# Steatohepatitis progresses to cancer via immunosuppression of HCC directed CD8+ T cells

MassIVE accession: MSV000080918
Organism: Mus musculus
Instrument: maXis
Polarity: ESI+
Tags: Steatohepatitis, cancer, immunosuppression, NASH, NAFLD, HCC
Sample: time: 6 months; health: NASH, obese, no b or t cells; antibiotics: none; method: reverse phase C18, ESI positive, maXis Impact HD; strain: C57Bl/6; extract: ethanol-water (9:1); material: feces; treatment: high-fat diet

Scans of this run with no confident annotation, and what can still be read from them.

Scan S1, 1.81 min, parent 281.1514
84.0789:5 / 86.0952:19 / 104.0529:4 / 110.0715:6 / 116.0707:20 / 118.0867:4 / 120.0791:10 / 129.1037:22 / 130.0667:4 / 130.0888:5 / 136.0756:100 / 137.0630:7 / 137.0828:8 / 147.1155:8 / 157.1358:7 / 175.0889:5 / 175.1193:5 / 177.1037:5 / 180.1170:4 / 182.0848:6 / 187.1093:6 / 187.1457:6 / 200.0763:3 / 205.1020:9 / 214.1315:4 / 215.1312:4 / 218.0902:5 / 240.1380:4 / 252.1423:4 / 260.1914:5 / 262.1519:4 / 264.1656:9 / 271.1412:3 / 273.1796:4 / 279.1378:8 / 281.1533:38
Likely Tyrosyl-Valine, CC(C)C(NC(=O)C(N)Cc1ccc(O)cc1)C(=O)O or a close isomer (C14H20N2O4, [M+H]+). Likely class: Carboxylic acids and derivatives. Confidence 0.77.
Fragment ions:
- m/z 116.0707 C5H10NO2+ (C9H11NO2 lost)
- m/z 118.0867 C5H12NO2+ (C9H9NO2 lost)
- m/z 129.1037 C6H13N2O+ (C8H8O3 lost)
- m/z 136.0756 C8H10NO+ (C6H11NO3 lost)
- m/z 137.0828 C5H13O4+ (C9H8N2 lost)
- m/z 157.1358 C8H17N2O+ (C6H4O3 lost)
- m/z 175.0889 C10H11N2O+ (C4H10O3 lost)
- m/z 177.1037 C10H13N2O+ (C4H8O3 lost)
- m/z 187.1093 C8H15N2O3+ (C6H6O lost)
- m/z 281.1533 C14H21N2O4+ (precursor)
Possible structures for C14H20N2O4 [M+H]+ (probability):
- 77% Tyrosyl-Valine, CC(C)C(NC(=O)C(N)Cc1ccc(O)cc1)C(=O)O
- 23% something else

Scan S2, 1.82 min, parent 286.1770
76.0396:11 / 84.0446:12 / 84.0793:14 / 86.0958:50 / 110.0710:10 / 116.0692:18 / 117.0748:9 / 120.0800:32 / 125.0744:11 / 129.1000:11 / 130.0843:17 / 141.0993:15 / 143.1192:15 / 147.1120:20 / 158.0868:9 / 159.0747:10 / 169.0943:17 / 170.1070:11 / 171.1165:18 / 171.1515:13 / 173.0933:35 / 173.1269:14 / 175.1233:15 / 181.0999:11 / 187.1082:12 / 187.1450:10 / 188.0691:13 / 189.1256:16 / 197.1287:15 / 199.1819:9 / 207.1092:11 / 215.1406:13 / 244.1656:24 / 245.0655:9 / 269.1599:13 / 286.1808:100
Ranked ion formulas (unconfirmed): C13H24N3O4+ (score 0.21, explains 63%). Precursor loses C2H2O to 244.1656. By mass alone: 171.1515 C9H19N2O+, 147.1120 C6H15N2O2+, 86.0958 C5H12N+, 76.0396 C2H6NO2+. Commonly read as 86.0958 (leucine or isoleucine immonium), though other structures fit.

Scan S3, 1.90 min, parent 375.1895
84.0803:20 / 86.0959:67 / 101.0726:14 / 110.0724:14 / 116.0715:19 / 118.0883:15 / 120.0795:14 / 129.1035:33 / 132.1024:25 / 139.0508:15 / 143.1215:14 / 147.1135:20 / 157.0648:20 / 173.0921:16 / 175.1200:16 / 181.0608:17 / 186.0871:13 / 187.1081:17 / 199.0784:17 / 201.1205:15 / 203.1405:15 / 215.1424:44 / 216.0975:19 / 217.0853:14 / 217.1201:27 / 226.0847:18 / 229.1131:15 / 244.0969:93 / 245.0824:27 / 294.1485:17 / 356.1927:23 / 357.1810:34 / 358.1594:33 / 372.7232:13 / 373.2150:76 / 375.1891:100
C15H27N4O7+; most likely C15H26N4O7 as [M+H]+. No structure assigned. This scan alone may not settle the call. Confidence 0.85.
Fragment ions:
- m/z 84.0803 C5H10N+
- m/z 86.0959 C5H12N+
- m/z 101.0726 C4H9N2O+
- m/z 110.0724 C5H8N3+
- m/z 116.0715 C5H10NO2+
- m/z 118.0883 C5H12NO2+
- m/z 129.1035 C6H13N2O+
- m/z 132.1024 C6H14NO2+
- m/z 139.0508 C6H7N2O2+
- m/z 147.1135 C6H15N2O2+
- m/z 157.0648 C11H9O+
- m/z 173.0921 C7H13N2O3+
- m/z 175.1200 C6H15N4O2+
- m/z 181.0608 C8H9N2O3+ (C7H18N2O4 lost)
- m/z 186.0871 C7H12N3O3+ (C8H15NO4 lost)
- m/z 187.1081 C8H15N2O3+ (C7H12N2O4 lost)
- m/z 203.1405 C9H19N2O3+ (C6H8N2O4 lost)
- m/z 216.0975 C8H14N3O4+ (C7H13NO3 lost)
- m/z 217.0853 C13H13O3+ (C2H14N4O4 lost)
- m/z 217.1201 C9H17N2O4+ (C6H10N2O3 lost)
- m/z 244.0969 C14H14NO3+ (CH13N3O4 lost)
- m/z 294.1485 C14H20N3O4+ (CH7NO3 lost)
- m/z 357.1810 C15H25N4O6+ (H2O lost)
- m/z 358.1594 C15H24N3O7+ (NH3 lost)
- m/z 375.1891 C15H27N4O7+ (precursor)

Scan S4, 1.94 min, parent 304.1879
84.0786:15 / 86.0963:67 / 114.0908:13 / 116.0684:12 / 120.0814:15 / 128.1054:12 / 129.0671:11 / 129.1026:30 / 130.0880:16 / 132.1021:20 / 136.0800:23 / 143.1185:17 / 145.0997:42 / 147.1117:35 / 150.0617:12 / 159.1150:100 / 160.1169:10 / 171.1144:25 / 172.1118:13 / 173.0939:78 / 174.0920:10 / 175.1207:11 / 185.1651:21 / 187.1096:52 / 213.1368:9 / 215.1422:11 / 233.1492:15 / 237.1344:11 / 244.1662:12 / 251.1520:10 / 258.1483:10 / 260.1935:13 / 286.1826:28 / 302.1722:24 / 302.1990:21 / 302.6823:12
C13H26N3O5+; most likely C13H25N3O5 as [M+H]+. No structure assigned. Confidence 0.79.
Fragment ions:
- m/z 86.0963 C5H12N+
- m/z 114.0908 C6H12NO+ (C7H14N2O4 lost)
- m/z 120.0814 C8H10N+ (C5H16N2O5 lost)
- m/z 129.0671 C5H9N2O2+ (C8H17NO3 lost)
- m/z 129.1026 C6H13N2O+ (C7H13NO4 lost)
- m/z 130.0880 C6H12NO2+ (C7H14N2O3 lost)
- m/z 132.1021 C6H14NO2+ (C7H12N2O3 lost)
- m/z 143.1185 C7H15N2O+ (C6H11NO4 lost)
- m/z 159.1150 C7H15N2O2+ (C6H11NO3 lost)
- m/z 171.1144 C8H15N2O2+ (C5H11NO3 lost)
- m/z 172.1118 C12H14N+ (CH12N2O5 lost)
- m/z 173.0939 C7H13N2O3+ (C6H13NO2 lost)
- m/z 174.0920 C11H12NO+ (C2H14N2O4 lost)
- m/z 185.1651 C10H21N2O+ (C3H5NO4 lost)
- m/z 187.1096 C8H15N2O3+ (C5H11NO2 lost)
- m/z 233.1492 C10H21N2O4+ (C3H5NO lost)
- m/z 244.1662 C11H22N3O3+ (C2H4O2 lost)
Possible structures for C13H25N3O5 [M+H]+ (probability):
- 6% Ala-Thr-Leu, CC(C)CC(NC(=O)C(NC(=O)C(C)N)C(C)O)C(=O)O
- 5% Thr-Ala-Leu, CC(C)CC(NC(=O)C(C)NC(=O)C(N)C(C)O)C(=O)O
- 3% Thr-Ala-Ile, CCC(C)C(NC(=O)C(C)NC(=O)C(N)C(C)O)C(=O)O
- 86% something else

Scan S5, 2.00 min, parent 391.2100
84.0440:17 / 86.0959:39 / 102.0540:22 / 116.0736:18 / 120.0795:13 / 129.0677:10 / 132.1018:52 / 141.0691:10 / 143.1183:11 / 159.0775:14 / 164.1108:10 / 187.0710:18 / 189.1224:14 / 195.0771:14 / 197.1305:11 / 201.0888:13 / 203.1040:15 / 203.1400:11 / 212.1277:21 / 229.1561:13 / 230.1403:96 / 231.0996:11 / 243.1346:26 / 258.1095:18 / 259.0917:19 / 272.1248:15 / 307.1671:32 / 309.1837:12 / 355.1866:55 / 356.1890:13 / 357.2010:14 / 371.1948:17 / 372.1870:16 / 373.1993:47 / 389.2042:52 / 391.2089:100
C17H31N2O8+; most likely C17H30N2O8 as [M+H]+. No structure assigned. Confidence 0.75.
Fragment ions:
- m/z 84.0440 C4H6NO+
- m/z 86.0959 C5H12N+
- m/z 102.0540 C4H8NO2+
- m/z 129.0677 C5H9N2O2+
- m/z 132.1018 C6H14NO2+
- m/z 141.0691 C11H9+
- m/z 143.1183 C7H15N2O+
- m/z 159.0775 C6H11N2O3+
- m/z 187.0710 C7H11N2O4+
- m/z 195.0771 C9H11N2O3+ (C8H20O5 lost)
- m/z 197.1305 C10H17N2O2+ (C7H14O6 lost)
- m/z 201.0888 C8H13N2O4+ (C9H18O4 lost)
- m/z 203.1040 C8H15N2O4+ (C9H16O4 lost)
- m/z 203.1400 C9H19N2O3+ (C8H12O5 lost)
- m/z 212.1277 C11H18NO3+ (C6H13NO5 lost)
- m/z 229.1561 C11H21N2O3+ (C6H10O5 lost)
- m/z 230.1403 C11H20NO4+ (C6H11NO4 lost)
- m/z 231.0996 C9H15N2O5+ (C8H16O3 lost)
- m/z 243.1346 C11H19N2O4+ (C6H12O4 lost)
- m/z 259.0917 C10H15N2O6+ (C7H16O2 lost)
- m/z 307.1671 C16H23N2O4+ (CH8O4 lost)
- m/z 309.1837 C16H25N2O4+ (CH6O4 lost)
- m/z 355.1866 C17H27N2O6+ (2 H2O lost)
- m/z 373.1993 C17H29N2O7+ (H2O lost)

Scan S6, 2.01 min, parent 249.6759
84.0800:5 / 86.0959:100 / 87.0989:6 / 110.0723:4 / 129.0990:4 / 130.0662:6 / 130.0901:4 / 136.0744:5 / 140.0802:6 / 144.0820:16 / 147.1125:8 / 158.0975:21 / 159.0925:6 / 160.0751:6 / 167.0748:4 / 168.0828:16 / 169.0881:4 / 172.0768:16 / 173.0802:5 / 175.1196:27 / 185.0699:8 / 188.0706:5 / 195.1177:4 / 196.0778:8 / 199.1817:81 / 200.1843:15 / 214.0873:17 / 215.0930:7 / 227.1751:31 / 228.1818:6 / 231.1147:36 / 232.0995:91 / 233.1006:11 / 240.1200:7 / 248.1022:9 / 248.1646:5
Unassigned.

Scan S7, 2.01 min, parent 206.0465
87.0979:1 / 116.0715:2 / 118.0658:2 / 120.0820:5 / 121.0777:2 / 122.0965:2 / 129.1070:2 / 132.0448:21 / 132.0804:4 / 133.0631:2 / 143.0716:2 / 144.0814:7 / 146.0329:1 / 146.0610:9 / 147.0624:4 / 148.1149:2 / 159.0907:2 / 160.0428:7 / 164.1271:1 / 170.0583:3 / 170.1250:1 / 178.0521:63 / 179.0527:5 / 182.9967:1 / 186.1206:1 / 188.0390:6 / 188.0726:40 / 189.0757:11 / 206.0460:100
[M+H]+ of C10H7NO4, probably xanthurenic acid, O=C(O)c1cc(O)c2cccc(O)c2n1. Confidence 0.72.
Fragment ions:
- m/z 132.0448 C8H6NO+ (C2H2O3 lost)
- m/z 178.0521 C9H8NO3+ (CO lost)
- m/z 206.0460 C10H8NO4+ (precursor)
Possible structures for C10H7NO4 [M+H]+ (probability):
- 72% xanthurenic acid, O=C(O)c1cc(O)c2cccc(O)c2n1
- 28% something else

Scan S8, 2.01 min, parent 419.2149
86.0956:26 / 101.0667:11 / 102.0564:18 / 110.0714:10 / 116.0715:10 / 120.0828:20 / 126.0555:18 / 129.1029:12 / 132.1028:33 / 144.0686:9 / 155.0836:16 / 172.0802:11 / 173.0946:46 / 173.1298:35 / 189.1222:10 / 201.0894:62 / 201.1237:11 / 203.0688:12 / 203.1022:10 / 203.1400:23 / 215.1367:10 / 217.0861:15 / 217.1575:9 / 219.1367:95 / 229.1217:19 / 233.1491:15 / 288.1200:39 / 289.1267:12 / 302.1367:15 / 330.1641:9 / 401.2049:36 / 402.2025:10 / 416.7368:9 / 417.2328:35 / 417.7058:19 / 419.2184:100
C17H31N4O8+; most likely C17H30N4O8 as [M+H]+. No structure assigned. Confidence 0.78.
Fragment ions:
- m/z 86.0956 C5H12N+
- m/z 102.0564 C4H8NO2+
- m/z 110.0714 C5H8N3+
- m/z 116.0715 C5H10NO2+
- m/z 120.0828 C8H10N+
- m/z 126.0555 C6H8NO2+
- m/z 129.1029 C6H13N2O+
- m/z 132.1028 C6H14NO2+
- m/z 155.0836 C7H11N2O2+
- m/z 173.0946 C7H13N2O3+
- m/z 173.1298 C8H17N2O2+
- m/z 201.0894 C8H13N2O4+
- m/z 201.1237 C9H17N2O3+
- m/z 203.0688 C7H11N2O5+
- m/z 203.1022 C8H15N2O4+
- m/z 203.1400 C9H19N2O3+
- m/z 217.0861 C13H13O3+
- m/z 217.1575 C10H21N2O3+
- m/z 219.1367 C9H19N2O4+
- m/z 233.1491 C10H21N2O4+ (C7H10N2O4 lost)
- m/z 288.1200 C11H18N3O6+ (C6H13NO2 lost)
- m/z 302.1367 C12H20N3O6+ (C5H11NO2 lost)
- m/z 401.2049 C17H29N4O7+ (H2O lost)
- m/z 419.2184 C17H31N4O8+ (precursor)

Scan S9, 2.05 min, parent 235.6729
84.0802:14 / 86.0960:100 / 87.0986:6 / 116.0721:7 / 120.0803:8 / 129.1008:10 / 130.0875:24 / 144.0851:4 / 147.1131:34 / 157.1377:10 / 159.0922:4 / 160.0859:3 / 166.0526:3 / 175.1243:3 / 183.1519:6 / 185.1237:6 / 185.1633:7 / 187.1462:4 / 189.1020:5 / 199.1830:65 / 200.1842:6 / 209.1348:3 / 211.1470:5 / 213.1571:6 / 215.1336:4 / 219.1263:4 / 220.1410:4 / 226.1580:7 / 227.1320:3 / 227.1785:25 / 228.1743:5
Unassigned.

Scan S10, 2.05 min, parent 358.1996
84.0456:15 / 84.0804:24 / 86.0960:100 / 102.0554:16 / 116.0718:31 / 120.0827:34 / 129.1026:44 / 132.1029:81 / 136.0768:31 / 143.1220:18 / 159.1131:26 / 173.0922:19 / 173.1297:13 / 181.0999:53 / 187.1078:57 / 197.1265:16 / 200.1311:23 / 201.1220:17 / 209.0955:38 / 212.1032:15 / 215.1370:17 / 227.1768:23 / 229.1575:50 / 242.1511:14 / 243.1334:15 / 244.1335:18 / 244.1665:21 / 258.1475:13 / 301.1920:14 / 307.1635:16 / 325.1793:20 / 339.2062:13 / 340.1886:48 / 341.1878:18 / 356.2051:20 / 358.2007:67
C16H28N3O6+; most likely C16H27N3O6 as [M+H]+. No structure assigned. Confidence 0.83.
Fragment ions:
- m/z 84.0456 C4H6NO+
- m/z 84.0804 C5H10N+
- m/z 86.0960 C5H12N+
- m/z 102.0554 C4H8NO2+
- m/z 116.0718 C5H10NO2+
- m/z 120.0827 C8H10N+
- m/z 129.1026 C6H13N2O+
- m/z 132.1029 C6H14NO2+
- m/z 136.0768 C8H10NO+
- m/z 159.1131 C7H15N2O2+ (C9H13NO4 lost)
- m/z 173.0922 C7H13N2O3+ (C9H15NO3 lost)
- m/z 173.1297 C8H17N2O2+ (C8H11NO4 lost)
- m/z 181.0999 C9H13N2O2+ (C7H15NO4 lost)
- m/z 187.1078 C8H15N2O3+ (C8H13NO3 lost)
- m/z 212.1032 C9H14N3O3+ (C7H14O3 lost)
- m/z 227.1768 C12H23N2O2+ (C4H5NO4 lost)
- m/z 229.1575 C11H21N2O3+ (C5H7NO3 lost)
- m/z 242.1511 C11H20N3O3+ (C5H8O3 lost)
- m/z 243.1334 C11H19N2O4+ (C5H9NO2 lost)
- m/z 244.1335 C15H18NO2+ (CH10N2O4 lost)
- m/z 244.1665 C11H22N3O3+ (C5H6O3 lost)
- m/z 340.1886 C16H26N3O5+ (H2O lost)
- m/z 358.2007 C16H28N3O6+ (precursor)

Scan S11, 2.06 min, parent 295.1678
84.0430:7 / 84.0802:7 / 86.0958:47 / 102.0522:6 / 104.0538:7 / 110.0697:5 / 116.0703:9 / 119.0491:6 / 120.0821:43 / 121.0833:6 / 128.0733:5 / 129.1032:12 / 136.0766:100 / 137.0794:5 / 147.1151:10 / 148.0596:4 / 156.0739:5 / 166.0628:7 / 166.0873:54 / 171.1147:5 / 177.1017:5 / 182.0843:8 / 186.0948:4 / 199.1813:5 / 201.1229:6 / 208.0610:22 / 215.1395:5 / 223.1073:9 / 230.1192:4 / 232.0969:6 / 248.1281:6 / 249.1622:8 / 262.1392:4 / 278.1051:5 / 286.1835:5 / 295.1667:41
[M+H]+ of C15H22N2O4; a weak lead is H-Tyr-Leu-OH, CC(C)CC(NC(=O)C(N)Cc1ccc(O)cc1)C(=O)O or something close to it. Confidence 0.60.
Fragment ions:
- m/z 84.0802 C5H10N+
- m/z 86.0958 C5H12N+
- m/z 116.0703 C5H10NO2+ (C10H13NO2 lost)
- m/z 119.0491 C8H7O+ (C7H16N2O3 lost)
- m/z 120.0821 C8H10N+ (C7H13NO4 lost)
- m/z 129.1032 C6H13N2O+ (C9H10O3 lost)
- m/z 136.0766 C8H10NO+ (C7H13NO3 lost)
- m/z 147.1151 C6H15N2O2+ (C9H8O2 lost)
- m/z 148.0596 C5H10NO4+ (C10H13N lost)
- m/z 166.0873 C9H12NO2+ (C6H11NO2 lost)
- m/z 171.1147 C8H15N2O2+ (C7H8O2 lost)
- m/z 177.1017 C10H13N2O+ (C5H10O3 lost)
- m/z 201.1229 C9H17N2O3+ (C6H6O lost)
- m/z 208.0610 C10H10NO4+ (C5H13N lost)
- m/z 215.1395 C10H19N2O3+ (C5H4O lost)
- m/z 223.1073 C11H15N2O3+ (C4H8O lost)
- m/z 230.1192 C14H16NO2+ (CH7NO2 lost)
- m/z 232.0969 C13H14NO3+ (C2H9NO lost)
- m/z 248.1281 C14H18NO3+ (CH5NO lost)
- m/z 249.1622 C14H21N2O2+ (CH2O2 lost)
- m/z 295.1667 C15H23N2O4+ (precursor)

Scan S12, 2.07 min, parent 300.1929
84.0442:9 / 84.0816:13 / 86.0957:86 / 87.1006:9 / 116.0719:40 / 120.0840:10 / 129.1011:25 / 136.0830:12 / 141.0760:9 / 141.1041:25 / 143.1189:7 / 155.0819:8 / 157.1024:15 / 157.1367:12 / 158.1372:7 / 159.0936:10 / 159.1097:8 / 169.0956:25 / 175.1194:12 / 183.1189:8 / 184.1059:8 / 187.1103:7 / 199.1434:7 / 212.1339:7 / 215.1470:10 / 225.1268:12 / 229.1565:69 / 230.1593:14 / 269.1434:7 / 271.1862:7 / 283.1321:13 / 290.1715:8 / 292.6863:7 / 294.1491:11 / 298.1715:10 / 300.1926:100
Ion formula probably C14H26N3O4+. This scan alone may not settle the call. Confidence 0.82.
Fragment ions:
- m/z 84.0442 C4H6NO+
- m/z 84.0816 C5H10N+
- m/z 86.0957 C5H12N+
- m/z 116.0719 C5H10NO2+ (C9H16N2O2 lost)
- m/z 141.1041 C7H13N2O+ (C7H13NO3 lost)
- m/z 143.1189 C7H15N2O+ (C7H11NO3 lost)
- m/z 155.0819 C7H11N2O2+ (C7H15NO2 lost)
- m/z 157.1024 C12H13+ (C2H13N3O4 lost)
- m/z 159.0936 C10H11N2+ (C4H15NO4 lost)
- m/z 187.1103 C8H15N2O3+ (C6H11NO lost)
- m/z 199.1434 C10H19N2O2+ (C4H7NO2 lost)
- m/z 229.1565 C11H21N2O3+ (C3H5NO lost)
- m/z 300.1926 C14H26N3O4+ (precursor)
Possible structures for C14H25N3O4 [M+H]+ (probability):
- 22% Ala-Pro-Ile, CCC(C)C(NC(=O)C1CCCN1C(=O)C(C)N)C(=O)O
- 10% Ala-Pro-Leu, CC(C)CC(NC(=O)C1CCCN1C(=O)C(C)N)C(=O)O
- 5% Pro-Ala-Ile, CCC(C)C(NC(=O)C(C)NC(=O)C1CCCN1)C(=O)O
- 63% something else

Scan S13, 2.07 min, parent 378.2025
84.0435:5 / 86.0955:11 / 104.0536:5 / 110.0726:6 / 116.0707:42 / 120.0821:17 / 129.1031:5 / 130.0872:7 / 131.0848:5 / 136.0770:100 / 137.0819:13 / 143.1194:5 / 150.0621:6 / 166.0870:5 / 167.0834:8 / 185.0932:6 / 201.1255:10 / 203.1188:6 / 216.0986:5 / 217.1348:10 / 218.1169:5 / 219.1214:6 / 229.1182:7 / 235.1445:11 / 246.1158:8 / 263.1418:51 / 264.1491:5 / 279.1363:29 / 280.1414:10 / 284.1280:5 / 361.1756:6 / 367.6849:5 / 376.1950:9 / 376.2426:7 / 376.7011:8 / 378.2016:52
[M+H]+ of C19H27N3O5; a weak lead is Tyr-Val-Pro, CC(C)C(NC(=O)C(N)Cc1ccc(O)cc1)C(=O)N1CCCC1C(=O)O or something close to it. Confidence 0.51.
Fragment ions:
- m/z 84.0435 C4H6NO+
- m/z 86.0955 C5H12N+
- m/z 110.0726 C5H8N3+
- m/z 116.0707 C5H10NO2+
- m/z 120.0821 C8H10N+
- m/z 129.1031 C6H13N2O+
- m/z 130.0872 C6H12NO2+
- m/z 131.0848 C10H11+
- m/z 136.0770 C8H10NO+
- m/z 143.1194 C7H15N2O+
- m/z 166.0870 C9H12NO2+
- m/z 167.0834 C8H11N2O2+
- m/z 185.0932 C8H13N2O3+ (C11H15NO2 lost)
- m/z 201.1255 C9H17N2O3+ (C10H11NO2 lost)
- m/z 203.1188 C12H15N2O+ (C7H13NO4 lost)
- m/z 216.0986 C8H14N3O4+ (C11H14O lost)
- m/z 217.1348 C13H17N2O+ (C6H11NO4 lost)
- m/z 218.1169 C13H16NO2+ (C6H12N2O3 lost)
- m/z 229.1182 C10H17N2O4+ (C9H11NO lost)
- m/z 235.1445 C13H19N2O2+ (C6H9NO3 lost)
- m/z 263.1418 C14H19N2O3+ (C5H9NO2 lost)
- m/z 264.1491 C17H18N3+ (C2H10O5 lost)
- m/z 279.1363 C14H19N2O4+ (C5H9NO lost)
- m/z 361.1756 C19H25N2O5+ (NH3 lost)
- m/z 378.2016 C19H28N3O5+ (precursor)
Possible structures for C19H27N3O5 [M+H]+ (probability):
- 11% Tyr-Val-Pro, CC(C)C(NC(=O)C(N)Cc1ccc(O)cc1)C(=O)N1CCCC1C(=O)O
- 8% Val-Tyr-Pro, CC(C)C(N)C(=O)NC(Cc1ccc(O)cc1)C(=O)N1CCCC1C(=O)O
- 81% something else

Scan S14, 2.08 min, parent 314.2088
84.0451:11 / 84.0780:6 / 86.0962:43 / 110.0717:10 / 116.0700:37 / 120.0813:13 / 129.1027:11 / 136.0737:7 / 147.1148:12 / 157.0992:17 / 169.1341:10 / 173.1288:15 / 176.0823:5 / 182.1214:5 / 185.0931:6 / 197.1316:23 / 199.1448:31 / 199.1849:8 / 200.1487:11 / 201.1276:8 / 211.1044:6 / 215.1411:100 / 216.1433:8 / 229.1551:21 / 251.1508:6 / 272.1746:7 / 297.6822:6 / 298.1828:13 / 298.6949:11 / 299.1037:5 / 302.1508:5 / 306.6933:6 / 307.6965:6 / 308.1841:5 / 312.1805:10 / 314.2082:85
Ion formula probably C15H28N3O4+. This scan alone may not settle the call. Confidence 0.67.
Fragment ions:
- m/z 84.0451 C4H6NO+
- m/z 86.0962 C5H12N+
- m/z 110.0717 C5H8N3+
- m/z 116.0700 C5H10NO2+ (C10H18N2O2 lost)
- m/z 120.0813 C8H10N+ (C7H18N2O4 lost)
- m/z 129.1027 C6H13N2O+ (C9H15NO3 lost)
- m/z 147.1148 C6H15N2O2+ (C9H13NO2 lost)
- m/z 157.0992 C7H13N2O2+ (C8H15NO2 lost)
- m/z 169.1341 C9H17N2O+ (C6H11NO3 lost)
- m/z 173.1288 C8H17N2O2+ (C7H11NO2 lost)
- m/z 185.0931 C8H13N2O3+ (C7H15NO lost)
- m/z 199.1448 C10H19N2O2+ (C5H9NO2 lost)
- m/z 201.1276 C14H17O+ (CH11N3O3 lost)
- m/z 215.1411 C10H19N2O3+ (C5H9NO lost)
- m/z 229.1551 C11H21N2O3+ (C4H7NO lost)
- m/z 314.2082 C15H28N3O4+ (precursor)

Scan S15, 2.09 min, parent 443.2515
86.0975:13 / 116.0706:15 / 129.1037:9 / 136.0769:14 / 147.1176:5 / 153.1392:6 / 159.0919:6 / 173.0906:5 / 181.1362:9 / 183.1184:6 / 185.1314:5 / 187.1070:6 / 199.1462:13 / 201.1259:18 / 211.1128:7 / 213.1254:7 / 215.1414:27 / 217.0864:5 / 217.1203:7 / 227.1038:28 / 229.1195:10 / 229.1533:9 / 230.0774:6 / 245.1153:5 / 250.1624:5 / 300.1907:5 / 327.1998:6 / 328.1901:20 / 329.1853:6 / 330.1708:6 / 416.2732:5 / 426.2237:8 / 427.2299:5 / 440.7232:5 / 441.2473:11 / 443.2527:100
Ion formula probably C20H35N4O7+. This scan alone may not settle the call. Confidence 0.71.
Fragment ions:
- m/z 86.0975 C5H12N+
- m/z 116.0706 C5H10NO2+
- m/z 129.1037 C6H13N2O+
- m/z 136.0769 C8H10NO+
- m/z 147.1176 C11H15+
- m/z 153.1392 C9H17N2+
- m/z 159.0919 C10H11N2+
- m/z 181.1362 C10H17N2O+
- m/z 183.1184 C14H15+
- m/z 187.1070 C8H15N2O3+
- m/z 199.1462 C10H19N2O2+
- m/z 201.1259 C9H17N2O3+
- m/z 211.1128 C15H15O+
- m/z 213.1254 C10H17N2O3+
- m/z 215.1414 C10H19N2O3+
- m/z 217.0864 C13H13O3+
- m/z 217.1203 C9H17N2O4+
- m/z 227.1038 C10H15N2O4+
- m/z 229.1195 C10H17N2O4+
- m/z 230.0774 C8H12N3O5+
- m/z 245.1153 C10H17N2O5+ (C10H18N2O2 lost)
- m/z 250.1624 C18H20N+ (C2H15N3O7 lost)
- m/z 300.1907 C14H26N3O4+ (C6H9NO3 lost)
- m/z 328.1901 C15H26N3O5+ (C5H9NO2 lost)
- m/z 426.2237 C20H32N3O7+ (NH3 lost)
- m/z 443.2527 C20H35N4O7+ (precursor)
